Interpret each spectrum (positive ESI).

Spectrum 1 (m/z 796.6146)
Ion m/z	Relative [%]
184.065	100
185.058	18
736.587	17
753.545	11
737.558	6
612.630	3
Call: Ion formula probably C46H85NO7P+. What was isolated is the M+2 isotope of that ion. (p = 0.62). Elutes at 20.2 min.

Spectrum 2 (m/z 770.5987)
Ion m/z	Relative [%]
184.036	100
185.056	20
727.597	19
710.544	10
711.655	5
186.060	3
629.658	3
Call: Ion formula probably C44H83NO7P+. What was isolated is the M+2 isotope of that ion. Elutes at 20.1 min.

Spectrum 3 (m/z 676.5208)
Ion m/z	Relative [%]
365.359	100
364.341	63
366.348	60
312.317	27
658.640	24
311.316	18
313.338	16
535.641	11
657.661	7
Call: Ion formula probably C37H73NO7P+. What was isolated is the M+2 isotope of that ion. Elutes at 20.2 min.

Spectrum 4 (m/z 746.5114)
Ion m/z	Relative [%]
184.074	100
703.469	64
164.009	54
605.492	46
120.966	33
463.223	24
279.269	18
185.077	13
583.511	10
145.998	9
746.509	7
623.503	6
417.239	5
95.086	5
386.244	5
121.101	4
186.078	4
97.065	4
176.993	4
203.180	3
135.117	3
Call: Ion formula probably C41H74NNaO7P+. (p = 0.72). Elutes at 20.3 min.
Assigned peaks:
  95.086: C7H11+
  121.101: C9H13+
  145.998: C2H6NNaO3P+
  164.009: C2H8NNaO4P+
  279.269: C19H35O+
  386.244: C18H38NNaO4P+
  417.239: C19H39NaO6P+
  463.223: C23H37NaO6P+
  583.511: C39H67O3+
  605.492: C39H66NaO3+
  703.469: C39H69NaO7P+
  746.509: precursor

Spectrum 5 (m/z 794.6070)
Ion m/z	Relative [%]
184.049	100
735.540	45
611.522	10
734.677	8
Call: Ion formula probably C46H85NO7P+. A better scan would help confirm this. Elutes at 20.2 min.

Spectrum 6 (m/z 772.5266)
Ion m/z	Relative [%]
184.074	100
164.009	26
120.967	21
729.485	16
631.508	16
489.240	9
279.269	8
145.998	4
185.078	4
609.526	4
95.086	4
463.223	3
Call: Ion formula probably C43H76NNaO7P+. Class: Glycerophospholipids. (p = 0.76). Elutes at 20.4 min.
Assigned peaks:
  145.998: C2H6NNaO3P+
  164.009: C2H8NNaO4P+
  279.269: C19H35O+
  489.240: C25H39NaO6P+
  631.508: C41H68NaO3+
  729.485: C41H71NaO7P+

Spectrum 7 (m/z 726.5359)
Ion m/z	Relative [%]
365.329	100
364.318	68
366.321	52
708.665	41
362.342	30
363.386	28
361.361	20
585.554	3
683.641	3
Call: Tentatively the lipid PE 36:3 (C41H76NO8P, [M+H-H2O]+). What was isolated is the M+2 isotope of that ion. (p = 0.58). Elutes at 20.3 min.

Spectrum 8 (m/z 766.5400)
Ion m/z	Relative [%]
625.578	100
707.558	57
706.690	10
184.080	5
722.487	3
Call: Ion formula probably C43H77NO8P+. Elutes at 20.1 min.

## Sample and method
Species: Homo sapiens
Mass spectrometer: LTQ Orbitrap Velos
Sample: strain: HEK293T; material: cells; time: 48 h; treatment: GFP plasmid
Study: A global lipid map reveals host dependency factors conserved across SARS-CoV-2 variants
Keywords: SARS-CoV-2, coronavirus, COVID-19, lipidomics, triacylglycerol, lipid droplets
